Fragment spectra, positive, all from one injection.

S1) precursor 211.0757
211.075 -- 247 C14H11O2+ (precursor)
184.084 -- 186
183.080 -- 999 C13H11O+
165.070 -- 41 C13H9+
155.086 -- 170 C12H11+
149.133 -- 41
141.070 -- 194 C11H9+
95.085 -- 51
86.096 -- 52
81.070 -- 47
Result: Tentative composition C14H11O2+. Estimated probability 0.50. tR 4.0 min.

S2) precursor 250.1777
250.178 -- 999 C13H25NNaO2+ (precursor)
232.079 -- 92
191.181 -- 35
135.119 -- 82
123.118 -- 39
121.101 -- 119
109.102 -- 95 C8H13+
107.087 -- 86
104.107 -- 48 C5H14NO+
95.086 -- 143 C7H11+
93.071 -- 88 C7H9+
83.086 -- 38 C6H11+
81.071 -- 156 C6H9+
80.949 -- 98
Result: Tentatively 13-aminotridec-8-enoic acid, NCCCCC=CCCCCCCC(=O)O or a related isomer (C13H25NO2, [M+Na]+). Likely class: Fatty Acyls. Another ion of the same compound would help confirm this. Estimated probability 0.62. tR 4.4 min.

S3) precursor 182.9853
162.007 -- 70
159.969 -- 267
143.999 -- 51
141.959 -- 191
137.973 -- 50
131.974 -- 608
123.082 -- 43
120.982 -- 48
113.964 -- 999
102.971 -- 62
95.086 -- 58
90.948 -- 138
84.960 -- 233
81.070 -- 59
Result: Likely inorganic or metal-containing ion. Estimated probability 0.80. tR 4.1 min.

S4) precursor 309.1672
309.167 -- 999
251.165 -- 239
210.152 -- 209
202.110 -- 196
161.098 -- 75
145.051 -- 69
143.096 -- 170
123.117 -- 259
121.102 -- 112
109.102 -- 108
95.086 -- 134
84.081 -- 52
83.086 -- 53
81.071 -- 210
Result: Fragments with one fitting formula: 109.102 C8H13+, 95.086 C7H11+, 84.081 C5H10N+, 83.086 C6H11+, 81.071 C6H9+. Commonly read as 84.081 (lysine or pipecolate immonium), though other structures fit. tR 4.4 min.

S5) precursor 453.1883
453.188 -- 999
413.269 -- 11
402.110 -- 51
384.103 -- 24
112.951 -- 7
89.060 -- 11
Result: Ion formula C24H30NaO7+; adduct and structure open. Another ion of the same compound would help confirm this. tR 4.3 min.

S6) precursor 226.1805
226.184 -- 375
175.148 -- 274
163.940 -- 325
162.007 -- 579
135.117 -- 319
121.101 -- 289
109.101 -- 587 C8H13+
107.086 -- 347 C8H11+
97.101 -- 407 C7H13+
95.086 -- 999 C7H11+
90.977 -- 517
84.960 -- 303
83.086 -- 477 C6H11+
81.070 -- 577 C6H9+
Result: Tentative composition C13H24NO2+. Estimated probability 0.70. tR 4.3 min.

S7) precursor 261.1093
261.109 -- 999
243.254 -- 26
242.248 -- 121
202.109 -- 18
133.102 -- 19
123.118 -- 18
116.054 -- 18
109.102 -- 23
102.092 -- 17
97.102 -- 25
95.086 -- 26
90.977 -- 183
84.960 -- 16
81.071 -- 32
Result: Ion formula C13H18NaO4+; adduct and structure open. Another ion of the same compound would help confirm this. tR 4.1 min.

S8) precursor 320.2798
320.280 -- 999 C17H38NO4+ (precursor)
272.262 -- 102
216.127 -- 91
202.107 -- 197
145.052 -- 84
143.094 -- 170
129.092 -- 69
123.118 -- 178
123.086 -- 39
122.081 -- 610 C4H12NO3+
97.102 -- 116 C7H13+
84.082 -- 41 C5H10N+
83.086 -- 102 C6H11+
81.071 -- 155 C6H9+
Result: Tentative composition C17H38NO4+. Estimated probability 0.70. tR 4.4 min.

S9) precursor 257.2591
257.259 -- 592 C15H33N2O+ (precursor)
213.204 -- 185
212.201 -- 999 C13H26NO+
95.086 -- 41 C7H11+
Result: Likely N-[3-(dimethylamino)propyl]decanamide, CCCCCCCCCC(=O)NCCCN(C)C (C15H32N2O, [M+H]+). Likely class: Fatty Acyls. Estimated probability 0.79. tR 4.3 min.
Possible structures for C15H32N2O [M+H]+ (probability): N-[3-(dimethylamino)propyl]decanamide, CCCCCCCCCC(=O)NCCCN(C)C 79%; none of these 21%

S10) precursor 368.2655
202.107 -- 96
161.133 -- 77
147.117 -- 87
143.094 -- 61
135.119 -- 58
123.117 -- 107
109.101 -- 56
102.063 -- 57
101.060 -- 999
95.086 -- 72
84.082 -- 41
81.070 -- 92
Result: Fragments with one fitting formula: 161.133 C12H17+, 147.117 C11H15+, 109.101 C8H13+, 95.086 C7H11+, 81.070 C6H9+. Formula candidates: C17H38NO7+ 0.14. tR 4.1 min.

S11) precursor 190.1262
190.126 -- 999 C9H20NOS+ (precursor)
167.977 -- 22
148.079 -- 26 C6H14NOS+
139.982 -- 13
135.067 -- 19
134.063 -- 269 C5H12NOS+
86.096 -- 55 C5H12N+
78.001 -- 96 CH4NOS+
Result: C9H20NOS+; most likely C9H19NOS as [M+H]+. No structure assigned. Estimated probability 0.83. tR 4.0 min.

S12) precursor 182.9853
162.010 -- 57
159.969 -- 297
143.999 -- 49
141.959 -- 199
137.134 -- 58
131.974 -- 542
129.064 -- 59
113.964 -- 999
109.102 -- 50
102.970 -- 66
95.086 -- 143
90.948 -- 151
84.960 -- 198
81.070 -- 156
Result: Likely inorganic or metal-containing ion. Estimated probability 0.80. tR 4.5 min.

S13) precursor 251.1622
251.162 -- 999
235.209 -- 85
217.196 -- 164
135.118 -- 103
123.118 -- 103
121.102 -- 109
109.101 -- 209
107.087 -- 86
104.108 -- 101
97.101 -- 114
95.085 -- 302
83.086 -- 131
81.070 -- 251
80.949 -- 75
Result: Fragments with one fitting formula: 109.101 C8H13+, 97.101 C7H13+, 95.085 C7H11+, 83.086 C6H11+, 81.070 C6H9+. tR 4.1 min.

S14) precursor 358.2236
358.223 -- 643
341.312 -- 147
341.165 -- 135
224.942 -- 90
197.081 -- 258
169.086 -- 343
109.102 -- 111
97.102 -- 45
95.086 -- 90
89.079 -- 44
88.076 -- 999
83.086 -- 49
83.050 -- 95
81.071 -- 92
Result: Fragments with one fitting formula: 95.086 C7H11+, 88.076 C4H10NO+, 83.050 C5H7O+, 81.071 C6H9+. Formula candidates: C18H32NO6+ 0.41. tR 4.4 min.

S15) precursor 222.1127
222.113 -- 999 C12H16NO3+ (precursor)
200.972 -- 296
178.123 -- 427 C11H16NO+
177.956 -- 203
163.039 -- 213 C9H7O3+
159.969 -- 260
155.975 -- 326
141.959 -- 175
119.049 -- 391 C8H7O+
113.964 -- 191
95.085 -- 133 C7H11+
93.070 -- 144 C7H9+
91.055 -- 153 C7H7+
87.044 -- 868 C4H7O2+
Result: C12H16NO3+; most likely C12H15NO3 as [M+H]+. No structure assigned. This scan alone may not settle the call. Estimated probability 0.83. tR 4.2 min.

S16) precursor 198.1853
198.185 -- 756 C12H24NO+ (precursor)
181.159 -- 415 C12H21O+
163.148 -- 659 C12H19+
158.961 -- 353
153.956 -- 300
146.961 -- 966
135.945 -- 284
128.951 -- 999
107.086 -- 268 C8H11+
100.076 -- 547 C5H10NO+
97.101 -- 402 C7H13+
95.086 -- 358 C7H11+
83.086 -- 554 C6H11+
81.070 -- 329 C6H9+
Result: Ion formula C12H24NO+; adduct and structure open. Another ion of the same compound would help confirm this. Estimated probability 0.97. tR 4.3 min.

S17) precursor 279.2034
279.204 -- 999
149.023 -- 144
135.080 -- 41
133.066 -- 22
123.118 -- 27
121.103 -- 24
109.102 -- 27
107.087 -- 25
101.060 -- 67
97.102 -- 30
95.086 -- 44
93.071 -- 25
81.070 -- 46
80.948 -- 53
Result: Ion formula C14H28N2NaO2+; adduct and structure open. Another ion of the same compound would help confirm this. tR 4.0 min.

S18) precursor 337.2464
337.246 -- 999 C17H34N2NaO3+ (precursor)
280.243 -- 123
279.240 -- 595 C15H32N2NaO+ (piece *[N+](C)(C)CCCNC(=O)CCCCCCCCC)
279.212 -- 32
235.186 -- 82
234.183 -- 466 C13H25NNaO+
213.208 -- 67
212.201 -- 340 C13H26NO+ (piece *CCCNC(=O)CCCCCCCCC)
202.108 -- 67
143.096 -- 51
126.053 -- 480 C4H9NNaO2+
123.117 -- 67
95.086 -- 32 C7H11+
81.070 -- 52 C6H9+
Result: Likely 2-[3-(decanoylamino)propyl-dimethylazaniumyl]acetate, CCCCCCCCCC(=O)NCCC[N+](C)(C)CC(=O)[O-] (C17H34N2O3, [M+Na]+). Estimated probability 0.70. tR 4.2 min.
Possible structures for C17H34N2O3 [M+Na]+ (probability): 2-[3-(decanoylamino)propyl-dimethylazaniumyl]acetate, CCCCCCCCCC(=O)NCCC[N+](C)(C)CC(=O)[O-] 70%; none of these 30%

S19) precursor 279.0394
279.039 -- 846 C12H13ClNaO4+ (precursor)
150.028 -- 85
149.023 -- 999 C8H5O3+
135.080 -- 276 C9H11O+
121.103 -- 159
119.086 -- 102 C9H11+
109.102 -- 176
107.087 -- 181 C8H11+
97.102 -- 83
95.085 -- 297 C7H11+
93.071 -- 222 C7H9+
90.977 -- 87
81.070 -- 326 C6H9+
80.948 -- 280
Result: Tentative composition C12H13ClNaO4+. Estimated probability 0.62. tR 4.2 min.

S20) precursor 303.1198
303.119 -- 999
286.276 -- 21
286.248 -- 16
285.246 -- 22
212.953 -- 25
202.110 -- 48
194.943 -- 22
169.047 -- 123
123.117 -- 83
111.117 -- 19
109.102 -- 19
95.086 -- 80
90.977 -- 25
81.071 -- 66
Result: Fragments with one fitting formula: 111.117 C8H15+, 109.102 C8H13+, 95.086 C7H11+, 81.071 C6H9+. tR 3.9 min.

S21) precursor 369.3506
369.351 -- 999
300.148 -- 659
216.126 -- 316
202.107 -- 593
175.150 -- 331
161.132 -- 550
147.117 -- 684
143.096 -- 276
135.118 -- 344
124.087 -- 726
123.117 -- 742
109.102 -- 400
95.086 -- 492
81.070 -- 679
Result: Fragments with one fitting formula: 161.132 C12H17+, 147.117 C11H15+, 95.086 C7H11+, 81.070 C6H9+. tR 4.3 min.

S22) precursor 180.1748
180.175 -- 999 C12H22N+ (precursor)
163.148 -- 289 C12H19+
135.117 -- 125
121.101 -- 206
121.066 -- 141
116.002 -- 257
111.968 -- 145
107.086 -- 212 C8H11+
97.991 -- 292
95.086 -- 200 C7H11+
93.070 -- 146 C7H9+
83.086 -- 127 C6H11+
81.070 -- 206 C6H9+
79.055 -- 97 C6H7+
Result: Ion formula C12H22N+; adduct and structure open. May be an in-source fragment. Estimated probability 0.99. tR 4.3 min.

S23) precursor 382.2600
382.259 -- 897 C21H36NO5+ (precursor)
321.211 -- 91
284.688 -- 96
202.107 -- 258 C9H16NO4+
145.050 -- 48 C6H9O4+
143.094 -- 137
123.117 -- 192
106.087 -- 69 C4H12NO2+
102.092 -- 78 C5H12NO+
88.076 -- 999 C4H10NO+
85.029 -- 95 C4H5O2+
84.082 -- 79 C5H10N+
81.070 -- 126 C6H9+
Result: Tentative composition C21H36NO5+. Estimated probability 0.69. tR 4.4 min.

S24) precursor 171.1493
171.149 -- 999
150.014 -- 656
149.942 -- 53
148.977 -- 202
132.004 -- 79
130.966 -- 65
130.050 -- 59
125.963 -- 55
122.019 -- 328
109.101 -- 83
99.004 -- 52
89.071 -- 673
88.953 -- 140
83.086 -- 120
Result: Tentative composition C9H19N2O+. This spectrum alone may not be enough to confirm it. tR 4.5 min.

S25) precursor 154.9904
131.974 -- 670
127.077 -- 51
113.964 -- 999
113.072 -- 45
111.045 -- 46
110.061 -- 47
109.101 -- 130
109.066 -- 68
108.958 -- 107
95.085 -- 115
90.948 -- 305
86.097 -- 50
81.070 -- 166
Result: Likely iron adduct ion: FeC4H7N2O+. Estimated probability 0.92. tR 4.2 min.

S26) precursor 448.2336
415.241 -- 53
245.142 -- 68
227.131 -- 55
151.075 -- 219 C9H11O2+
136.085 -- 67
135.080 -- 617 C9H11O+
133.065 -- 176 C9H9O+
129.055 -- 78 C6H9O3+
120.089 -- 120
119.086 -- 999 C9H11+
117.070 -- 345 C9H9+
111.045 -- 66 C6H7O2+
107.086 -- 77 C8H11+
83.050 -- 70 C5H7O+
Result: C24H34NO7+; most likely C24H30O7 as [M+NH4]+. No structure assigned. This scan alone may not settle the call. Estimated probability 0.71. tR 4.5 min.

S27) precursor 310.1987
310.198 -- 999 C15H29NNaO4+ (precursor)
268.161 -- 23
267.157 -- 158 C13H24NaO4+
267.130 -- 8
161.099 -- 17
135.045 -- 11 C8H7O2+
123.118 -- 19
121.102 -- 7
109.102 -- 12
95.086 -- 18 C7H11+
83.086 -- 15 C6H11+
81.071 -- 20 C6H9+
Result: C15H29NNaO4+; most likely C15H29NO4 as [M+Na]+. No structure assigned. Another ion of the same compound would help confirm this. Estimated probability 0.84. tR 4.3 min.

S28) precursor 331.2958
331.295 -- 112 C18H39N2O3+ (precursor)
213.204 -- 173
212.201 -- 999 C13H26NO+
Result: Tentatively CCCCCCCCCC(=O)NCCC[N+](C)(C)CC(O)CO (C18H39N2O3, [M]+). Likely class: Fatty Acyls. Estimated probability 0.51. tR 4.1 min.
Possible structures for C18H39N2O3 [M]+ (probability): CCCCCCCCCC(=O)NCCC[N+](C)(C)CC(O)CO 51%; none of these 49%

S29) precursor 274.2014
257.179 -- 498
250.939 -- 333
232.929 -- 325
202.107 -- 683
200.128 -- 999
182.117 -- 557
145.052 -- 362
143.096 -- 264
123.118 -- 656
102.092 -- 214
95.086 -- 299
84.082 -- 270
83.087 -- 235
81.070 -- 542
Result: Fragments with one fitting formula: 102.092 C5H12NO+, 95.086 C7H11+, 84.082 C5H10N+, 81.070 C6H9+. Commonly read as 84.082 (lysine or pipecolate immonium), though other structures fit. tR 4.1 min.

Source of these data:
The study covers: Homo sapiens, Propionibacterium acnes
Acquired on: Q Exactive
Preparation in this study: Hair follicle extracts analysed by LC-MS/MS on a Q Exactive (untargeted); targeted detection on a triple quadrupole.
Project: hair follicles propimycin detection
MassIVE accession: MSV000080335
